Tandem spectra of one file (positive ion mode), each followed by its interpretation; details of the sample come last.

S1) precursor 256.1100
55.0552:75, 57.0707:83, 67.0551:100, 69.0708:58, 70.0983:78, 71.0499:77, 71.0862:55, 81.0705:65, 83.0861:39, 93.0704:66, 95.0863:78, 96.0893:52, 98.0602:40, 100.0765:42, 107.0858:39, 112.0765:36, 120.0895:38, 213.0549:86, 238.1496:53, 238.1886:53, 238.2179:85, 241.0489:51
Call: C13H19ClNO2+; most likely C13H18ClNO2 as [M+H]+. No structure assigned. This scan alone may not settle the call. Confidence 0.74. Retention time: 4.7 min.
Peak assignments: m/z 55.0552 C4H7+; m/z 57.0707 C4H9+; m/z 67.0551 C5H7+; m/z 69.0708 C5H9+; m/z 71.0499 C4H7O+; m/z 71.0862 C5H11+; m/z 81.0705 C6H9+; m/z 83.0861 C6H11+; m/z 93.0704 C7H9+; m/z 95.0863 C7H11+; m/z 98.0602 C5H8NO+; m/z 100.0765 C5H10NO+; m/z 107.0858 C8H11+; m/z 112.0765 C6H10NO+; m/z 213.0549 C10H12ClNO2+•

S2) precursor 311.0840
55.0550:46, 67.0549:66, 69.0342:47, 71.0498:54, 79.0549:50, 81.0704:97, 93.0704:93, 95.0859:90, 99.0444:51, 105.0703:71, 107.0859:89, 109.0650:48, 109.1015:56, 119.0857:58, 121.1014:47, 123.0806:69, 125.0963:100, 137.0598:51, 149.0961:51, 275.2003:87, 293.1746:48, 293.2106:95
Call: [M+H]+ of C12H14N4O4S; a weak lead is Sulfadimethoxine, COc1cc(NS(=O)(=O)c2ccc(N)cc2)nc(OC)n1 or something close to it. This scan alone may not settle the call. Confidence 0.52. Retention time: 4.7 min.
Peak assignments: m/z 55.0550 C4H7+; m/z 67.0549 C5H7+; m/z 69.0342 C4H5O+; m/z 71.0498 C4H7O+; m/z 79.0549 C6H7+; m/z 81.0704 C6H9+; m/z 93.0704 C7H9+; m/z 95.0859 C7H11+; m/z 99.0444 C5H7O2+; m/z 105.0703 C8H9+; m/z 107.0859 C8H11+; m/z 109.0650 C7H9O+; m/z 109.1015 C8H13+; m/z 119.0857 C9H11+; m/z 121.1014 C9H13+; m/z 123.0806 C8H11O+; m/z 125.0963 C8H13O+; m/z 137.0598 C8H9O2+; m/z 149.0961 C10H13O+
Candidates for C12H14N4O4S [M+H]+, with the chance of each: Sulfadimethoxine, COc1cc(NS(=O)(=O)c2ccc(N)cc2)nc(OC)n1, p=20%; Sulfadoxine, COc1ncnc(NS(=O)(=O)c2ccc(N)cc2)c1OC, p=6%; something else, p=74%

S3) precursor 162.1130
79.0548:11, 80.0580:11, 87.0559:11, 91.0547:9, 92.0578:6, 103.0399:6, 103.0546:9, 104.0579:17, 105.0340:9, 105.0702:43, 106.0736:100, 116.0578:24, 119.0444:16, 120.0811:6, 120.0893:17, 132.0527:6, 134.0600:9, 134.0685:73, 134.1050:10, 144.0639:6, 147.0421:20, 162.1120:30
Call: Ion formula C7H16NO3+; adduct and structure open. This scan alone may not settle the call. Much of the strong signal is not assigned to this ion. Retention time: 4.7 min.

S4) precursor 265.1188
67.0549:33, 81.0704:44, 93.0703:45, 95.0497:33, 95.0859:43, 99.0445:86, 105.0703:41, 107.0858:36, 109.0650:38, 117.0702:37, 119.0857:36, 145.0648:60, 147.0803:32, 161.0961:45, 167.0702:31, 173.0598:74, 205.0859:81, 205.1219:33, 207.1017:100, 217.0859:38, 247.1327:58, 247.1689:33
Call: Ion formula probably C13H17N2O4+. Confidence 0.60. Retention time: 4.7 min.
Peak assignments: m/z 67.0549 C5H7+; m/z 81.0704 C6H9+; m/z 93.0703 C7H9+; m/z 95.0497 C6H7O+; m/z 95.0859 C7H11+; m/z 99.0445 C5H7O2+; m/z 105.0703 C8H9+; m/z 107.0858 C8H11+; m/z 109.0650 C7H9O+; m/z 117.0702 C9H9+; m/z 119.0857 C9H11+; m/z 145.0648 C10H9O+; m/z 147.0803 C10H11O+; m/z 161.0961 C11H13O+; m/z 167.0702 C9H11O3+; m/z 173.0598 C11H9O2+; m/z 205.0859 C12H13O3+; m/z 207.1017 C12H15O3+

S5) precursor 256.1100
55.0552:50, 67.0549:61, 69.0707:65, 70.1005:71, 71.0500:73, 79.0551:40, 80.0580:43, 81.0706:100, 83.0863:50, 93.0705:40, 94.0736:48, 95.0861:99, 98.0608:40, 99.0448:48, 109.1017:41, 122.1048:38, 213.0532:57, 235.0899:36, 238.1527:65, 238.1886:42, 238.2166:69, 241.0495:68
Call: C13H19ClNO2+; most likely C13H18ClNO2 as [M+H]+. No structure assigned. This scan alone may not settle the call. Confidence 0.74. Retention time: 4.7 min.
Peak assignments: m/z 55.0552 C4H7+; m/z 67.0549 C5H7+; m/z 69.0707 C5H9+; m/z 71.0500 C4H7O+; m/z 79.0551 C6H7+; m/z 81.0706 C6H9+; m/z 83.0863 C6H11+; m/z 93.0705 C7H9+; m/z 95.0861 C7H11+; m/z 98.0608 C5H8NO+; m/z 99.0448 C5H7O2+; m/z 109.1017 C8H13+

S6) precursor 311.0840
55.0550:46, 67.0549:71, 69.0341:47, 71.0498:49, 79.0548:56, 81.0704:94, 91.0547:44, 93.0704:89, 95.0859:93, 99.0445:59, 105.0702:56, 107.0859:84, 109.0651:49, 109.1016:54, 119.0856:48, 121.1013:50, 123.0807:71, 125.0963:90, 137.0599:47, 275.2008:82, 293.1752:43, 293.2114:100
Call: Ion formula probably C12H15N4O4S+. This scan alone may not settle the call. Confidence 0.66. Retention time: 4.7 min.
Peak assignments: m/z 55.0550 C4H7+; m/z 67.0549 C5H7+; m/z 69.0341 C4H5O+; m/z 71.0498 C4H7O+; m/z 79.0548 C6H7+; m/z 81.0704 C6H9+; m/z 91.0547 C7H7+; m/z 93.0704 C7H9+; m/z 95.0859 C7H11+; m/z 99.0445 C5H7O2+; m/z 105.0702 C8H9+; m/z 107.0859 C8H11+; m/z 109.0651 C7H9O+; m/z 109.1016 C8H13+; m/z 119.0856 C9H11+; m/z 121.1013 C9H13+; m/z 123.0807 C8H11O+; m/z 125.0963 C8H13O+; m/z 137.0599 C8H9O2+

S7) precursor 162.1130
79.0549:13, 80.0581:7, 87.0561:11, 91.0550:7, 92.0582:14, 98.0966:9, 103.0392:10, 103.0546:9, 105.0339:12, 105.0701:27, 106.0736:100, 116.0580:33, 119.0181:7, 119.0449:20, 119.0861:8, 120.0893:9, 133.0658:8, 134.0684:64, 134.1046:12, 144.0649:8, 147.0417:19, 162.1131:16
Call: Ion formula C7H16NO3+; adduct and structure open. This scan alone may not settle the call. Much of the strong signal is not assigned to this ion. Retention time: 4.7 min.

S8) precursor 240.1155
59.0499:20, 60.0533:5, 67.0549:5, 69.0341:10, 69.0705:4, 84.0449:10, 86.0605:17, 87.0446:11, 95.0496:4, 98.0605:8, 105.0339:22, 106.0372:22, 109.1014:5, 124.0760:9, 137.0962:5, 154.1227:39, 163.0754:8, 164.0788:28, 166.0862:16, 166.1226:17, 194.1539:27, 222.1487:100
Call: By mass alone: 86.0605 C4H8NO+, 84.0449 C4H6NO+, 69.0341 C4H5O+, 67.0549 C5H7+, 59.0499 C3H7O+. Formula: undetermined. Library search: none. Retention time: 4.7 min.

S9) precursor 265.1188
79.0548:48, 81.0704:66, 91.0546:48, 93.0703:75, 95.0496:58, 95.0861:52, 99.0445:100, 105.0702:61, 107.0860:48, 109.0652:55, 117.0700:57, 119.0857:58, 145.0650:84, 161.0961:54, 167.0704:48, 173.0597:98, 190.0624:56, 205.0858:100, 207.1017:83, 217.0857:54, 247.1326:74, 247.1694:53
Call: Ion formula probably C13H17N2O4+. Confidence 0.60. Retention time: 4.7 min.
Peak assignments: m/z 79.0548 C6H7+; m/z 81.0704 C6H9+; m/z 91.0546 C7H7+; m/z 93.0703 C7H9+; m/z 95.0496 C6H7O+; m/z 95.0861 C7H11+; m/z 99.0445 C5H7O2+; m/z 105.0702 C8H9+; m/z 107.0860 C8H11+; m/z 109.0652 C7H9O+; m/z 117.0700 C9H9+; m/z 119.0857 C9H11+; m/z 145.0650 C10H9O+; m/z 161.0961 C11H13O+; m/z 167.0704 C9H11O3+; m/z 173.0597 C11H9O2+; m/z 190.0624 C11H10O3+•; m/z 205.0858 C12H13O3+; m/z 207.1017 C12H15O3+

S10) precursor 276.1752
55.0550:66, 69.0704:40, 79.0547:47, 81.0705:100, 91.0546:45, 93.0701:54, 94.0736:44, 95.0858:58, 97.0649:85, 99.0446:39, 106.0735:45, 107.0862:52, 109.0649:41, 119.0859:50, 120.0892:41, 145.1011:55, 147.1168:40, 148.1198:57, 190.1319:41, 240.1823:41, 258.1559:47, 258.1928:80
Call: Ion formula C20H22N+; adduct and structure open. This scan alone may not settle the call. Retention time: 4.7 min.

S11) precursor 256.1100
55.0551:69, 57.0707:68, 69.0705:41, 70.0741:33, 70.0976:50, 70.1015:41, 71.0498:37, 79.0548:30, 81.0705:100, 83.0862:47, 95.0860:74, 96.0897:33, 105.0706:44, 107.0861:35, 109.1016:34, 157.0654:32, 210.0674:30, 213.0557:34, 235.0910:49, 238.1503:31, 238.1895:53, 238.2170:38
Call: C13H19ClNO2+; most likely C13H18ClNO2 as [M+H]+. No structure assigned. This scan alone may not settle the call. Confidence 0.74. Retention time: 4.7 min.
Peak assignments: m/z 55.0551 C4H7+; m/z 57.0707 C4H9+; m/z 69.0705 C5H9+; m/z 71.0498 C4H7O+; m/z 79.0548 C6H7+; m/z 81.0705 C6H9+; m/z 83.0862 C6H11+; m/z 95.0860 C7H11+; m/z 105.0706 C8H9+; m/z 107.0861 C8H11+; m/z 109.1016 C8H13+; m/z 210.0674 C11H13ClNO+; m/z 213.0557 C10H12ClNO2+•

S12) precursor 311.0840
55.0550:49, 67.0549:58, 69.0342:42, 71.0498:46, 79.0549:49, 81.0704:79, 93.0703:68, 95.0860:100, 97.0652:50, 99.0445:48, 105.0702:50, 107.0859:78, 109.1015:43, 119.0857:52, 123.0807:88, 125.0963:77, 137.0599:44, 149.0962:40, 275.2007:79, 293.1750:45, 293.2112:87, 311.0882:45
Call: [M+H]+ of C12H14N4O4S; a weak lead is Sulfadimethoxine, COc1cc(NS(=O)(=O)c2ccc(N)cc2)nc(OC)n1 or something close to it. This scan alone may not settle the call. Confidence 0.51. Retention time: 4.7 min.
Peak assignments: m/z 55.0550 C4H7+; m/z 67.0549 C5H7+; m/z 69.0342 C4H5O+; m/z 71.0498 C4H7O+; m/z 79.0549 C6H7+; m/z 81.0704 C6H9+; m/z 93.0703 C7H9+; m/z 95.0860 C7H11+; m/z 97.0652 C6H9O+; m/z 99.0445 C5H7O2+; m/z 105.0702 C8H9+; m/z 107.0859 C8H11+; m/z 109.1015 C8H13+; m/z 119.0857 C9H11+; m/z 123.0807 C8H11O+; m/z 125.0963 C8H13O+; m/z 137.0599 C8H9O2+; m/z 149.0962 C10H13O+
Candidates for C12H14N4O4S [M+H]+, with the chance of each: Sulfadimethoxine, COc1cc(NS(=O)(=O)c2ccc(N)cc2)nc(OC)n1, p=20%; Sulfadoxine, COc1ncnc(NS(=O)(=O)c2ccc(N)cc2)c1OC, p=6%; something else, p=74%

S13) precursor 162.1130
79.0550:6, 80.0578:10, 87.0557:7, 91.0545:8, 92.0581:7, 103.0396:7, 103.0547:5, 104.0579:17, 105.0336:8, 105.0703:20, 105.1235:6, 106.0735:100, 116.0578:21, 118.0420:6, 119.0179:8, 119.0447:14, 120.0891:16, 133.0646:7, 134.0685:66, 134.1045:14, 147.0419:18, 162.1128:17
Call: Ion formula C7H16NO3+; adduct and structure open. This scan alone may not settle the call. Much of the strong signal is not assigned to this ion. Retention time: 4.7 min.

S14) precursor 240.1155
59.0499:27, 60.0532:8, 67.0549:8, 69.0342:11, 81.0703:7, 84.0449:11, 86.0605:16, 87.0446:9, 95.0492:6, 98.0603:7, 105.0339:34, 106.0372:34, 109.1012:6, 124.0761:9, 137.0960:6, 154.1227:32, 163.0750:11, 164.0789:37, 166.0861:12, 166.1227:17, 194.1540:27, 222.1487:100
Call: By mass alone: 109.1012 C8H13+, 86.0605 C4H8NO+, 84.0449 C4H6NO+, 81.0703 C6H9+, 69.0342 C4H5O+, 67.0549 C5H7+, 59.0499 C3H7O+. Formula: undetermined. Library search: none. Retention time: 4.7 min.

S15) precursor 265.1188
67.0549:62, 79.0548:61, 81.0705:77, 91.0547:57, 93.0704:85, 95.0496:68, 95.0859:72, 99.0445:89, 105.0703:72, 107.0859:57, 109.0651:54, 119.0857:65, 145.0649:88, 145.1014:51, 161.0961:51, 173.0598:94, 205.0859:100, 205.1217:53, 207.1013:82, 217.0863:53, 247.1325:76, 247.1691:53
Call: Ion formula probably C13H17N2O4+. Confidence 0.60. Retention time: 4.7 min.
Peak assignments: m/z 67.0549 C5H7+; m/z 79.0548 C6H7+; m/z 81.0705 C6H9+; m/z 91.0547 C7H7+; m/z 93.0704 C7H9+; m/z 95.0496 C6H7O+; m/z 95.0859 C7H11+; m/z 99.0445 C5H7O2+; m/z 105.0703 C8H9+; m/z 107.0859 C8H11+; m/z 109.0651 C7H9O+; m/z 119.0857 C9H11+; m/z 145.0649 C10H9O+; m/z 145.1014 C11H13+; m/z 161.0961 C11H13O+; m/z 173.0598 C11H9O2+; m/z 205.0859 C12H13O3+; m/z 207.1013 C12H15O3+

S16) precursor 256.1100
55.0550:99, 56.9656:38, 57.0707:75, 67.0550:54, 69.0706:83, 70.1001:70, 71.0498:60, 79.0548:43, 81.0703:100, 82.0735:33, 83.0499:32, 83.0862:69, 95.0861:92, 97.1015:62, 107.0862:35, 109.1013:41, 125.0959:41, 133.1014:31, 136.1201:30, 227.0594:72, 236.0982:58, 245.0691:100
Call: C13H19ClNO2+; most likely C13H18ClNO2 as [M+H]+. No structure assigned. This scan alone may not settle the call. Confidence 0.74. Retention time: 4.7 min.
Peak assignments: m/z 55.0550 C4H7+; m/z 57.0707 C4H9+; m/z 67.0550 C5H7+; m/z 69.0706 C5H9+; m/z 71.0498 C4H7O+; m/z 79.0548 C6H7+; m/z 81.0703 C6H9+; m/z 83.0499 C5H7O+; m/z 83.0862 C6H11+; m/z 95.0861 C7H11+; m/z 97.1015 C7H13+; m/z 107.0862 C8H11+; m/z 109.1013 C8H13+; m/z 125.0959 C8H13O+; m/z 133.1014 C10H13+

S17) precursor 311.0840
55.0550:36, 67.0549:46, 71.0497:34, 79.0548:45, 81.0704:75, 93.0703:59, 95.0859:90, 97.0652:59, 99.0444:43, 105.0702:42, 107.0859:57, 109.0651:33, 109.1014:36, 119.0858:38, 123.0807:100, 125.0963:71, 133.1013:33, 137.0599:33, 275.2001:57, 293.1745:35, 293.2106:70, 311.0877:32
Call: [M+H]+ of C12H14N4O4S; a weak lead is Sulfadimethoxine, COc1cc(NS(=O)(=O)c2ccc(N)cc2)nc(OC)n1 or something close to it. This scan alone may not settle the call. Confidence 0.61. Retention time: 4.7 min.
Peak assignments: m/z 55.0550 C4H7+; m/z 67.0549 C5H7+; m/z 71.0497 C4H7O+; m/z 79.0548 C6H7+; m/z 81.0704 C6H9+; m/z 93.0703 C7H9+; m/z 95.0859 C7H11+; m/z 97.0652 C6H9O+; m/z 99.0444 C5H7O2+; m/z 105.0702 C8H9+; m/z 107.0859 C8H11+; m/z 109.0651 C7H9O+; m/z 109.1014 C8H13+; m/z 119.0858 C9H11+; m/z 123.0807 C8H11O+; m/z 125.0963 C8H13O+; m/z 133.1013 C10H13+; m/z 137.0599 C8H9O2+
Candidates for C12H14N4O4S [M+H]+, with the chance of each: Sulfadimethoxine, COc1cc(NS(=O)(=O)c2ccc(N)cc2)nc(OC)n1, p=24%; Sulfadoxine, COc1ncnc(NS(=O)(=O)c2ccc(N)cc2)c1OC, p=7%; sulphamoprine, COc1cc(OC)nc(NS(=O)(=O)c2ccc(N)cc2)n1, p=3%; something else, p=66%

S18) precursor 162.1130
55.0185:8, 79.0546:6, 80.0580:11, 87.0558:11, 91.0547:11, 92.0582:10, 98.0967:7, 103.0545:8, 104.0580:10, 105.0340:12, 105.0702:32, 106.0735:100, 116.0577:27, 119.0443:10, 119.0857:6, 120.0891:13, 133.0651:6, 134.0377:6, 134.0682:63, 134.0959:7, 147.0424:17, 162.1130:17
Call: Ion formula C7H16NO3+; adduct and structure open. This scan alone may not settle the call. Much of the strong signal is not assigned to this ion. Retention time: 4.7 min.

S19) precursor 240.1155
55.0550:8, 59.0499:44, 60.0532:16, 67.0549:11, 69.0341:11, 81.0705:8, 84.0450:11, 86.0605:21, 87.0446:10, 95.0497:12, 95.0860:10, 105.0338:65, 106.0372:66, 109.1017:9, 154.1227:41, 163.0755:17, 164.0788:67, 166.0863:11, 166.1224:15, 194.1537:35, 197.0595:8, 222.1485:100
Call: By mass alone: 109.1017 C8H13+, 95.0860 C7H11+, 95.0497 C6H7O+, 86.0605 C4H8NO+, 84.0450 C4H6NO+, 81.0705 C6H9+, 69.0341 C4H5O+, 67.0549 C5H7+, 59.0499 C3H7O+, 55.0550 C4H7+. Formula: undetermined. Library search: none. Retention time: 4.7 min.

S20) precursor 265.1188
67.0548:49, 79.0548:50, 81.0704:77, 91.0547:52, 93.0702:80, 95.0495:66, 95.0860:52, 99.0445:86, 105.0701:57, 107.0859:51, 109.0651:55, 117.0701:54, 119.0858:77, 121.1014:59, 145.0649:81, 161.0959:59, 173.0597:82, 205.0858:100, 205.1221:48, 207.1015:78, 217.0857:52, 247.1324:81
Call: Ion formula probably C13H17N2O4+. Confidence 0.60. Retention time: 4.7 min.
Peak assignments: m/z 67.0548 C5H7+; m/z 79.0548 C6H7+; m/z 81.0704 C6H9+; m/z 91.0547 C7H7+; m/z 93.0702 C7H9+; m/z 95.0495 C6H7O+; m/z 95.0860 C7H11+; m/z 99.0445 C5H7O2+; m/z 105.0701 C8H9+; m/z 107.0859 C8H11+; m/z 109.0651 C7H9O+; m/z 117.0701 C9H9+; m/z 119.0858 C9H11+; m/z 121.1014 C9H13+; m/z 145.0649 C10H9O+; m/z 161.0959 C11H13O+; m/z 173.0597 C11H9O2+; m/z 205.0858 C12H13O3+; m/z 207.1015 C12H15O3+

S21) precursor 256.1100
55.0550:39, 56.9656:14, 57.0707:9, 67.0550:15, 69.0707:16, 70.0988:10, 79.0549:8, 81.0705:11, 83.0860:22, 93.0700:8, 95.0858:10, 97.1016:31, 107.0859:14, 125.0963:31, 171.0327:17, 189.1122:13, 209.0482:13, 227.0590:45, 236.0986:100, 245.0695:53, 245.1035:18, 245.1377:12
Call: Ion formula probably C13H19ClNO2+. This scan alone may not settle the call. Much of the strong signal is not assigned to this ion. Retention time: 4.7 min.

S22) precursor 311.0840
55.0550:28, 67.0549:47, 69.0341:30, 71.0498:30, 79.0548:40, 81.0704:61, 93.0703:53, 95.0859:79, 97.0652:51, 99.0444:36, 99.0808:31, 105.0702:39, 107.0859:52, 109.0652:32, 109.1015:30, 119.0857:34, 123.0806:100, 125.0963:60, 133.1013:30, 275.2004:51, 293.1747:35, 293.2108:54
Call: [M+H]+ of C12H14N4O4S; a weak lead is Sulfadimethoxine, COc1cc(NS(=O)(=O)c2ccc(N)cc2)nc(OC)n1 or something close to it. This scan alone may not settle the call. Confidence 0.55. Retention time: 4.7 min.
Peak assignments: m/z 55.0550 C4H7+; m/z 67.0549 C5H7+; m/z 69.0341 C4H5O+; m/z 71.0498 C4H7O+; m/z 79.0548 C6H7+; m/z 81.0704 C6H9+; m/z 93.0703 C7H9+; m/z 95.0859 C7H11+; m/z 97.0652 C6H9O+; m/z 99.0444 C5H7O2+; m/z 99.0808 C6H11O+; m/z 105.0702 C8H9+; m/z 107.0859 C8H11+; m/z 109.0652 C7H9O+; m/z 109.1015 C8H13+; m/z 119.0857 C9H11+; m/z 123.0806 C8H11O+; m/z 125.0963 C8H13O+; m/z 133.1013 C10H13+
Candidates for C12H14N4O4S [M+H]+, with the chance of each: Sulfadimethoxine, COc1cc(NS(=O)(=O)c2ccc(N)cc2)nc(OC)n1, p=20%; Sulfadoxine, COc1ncnc(NS(=O)(=O)c2ccc(N)cc2)c1OC, p=6%; something else, p=74%

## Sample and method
Source given for the study: chemicals
MS platform: Q Exactive Plus
Setting: Bench surface
Dose: 1 uM
Time: 45 min
Material: phenylacetyl L-glutamine
Title: Swabbing Project Massive Documents data
Tags: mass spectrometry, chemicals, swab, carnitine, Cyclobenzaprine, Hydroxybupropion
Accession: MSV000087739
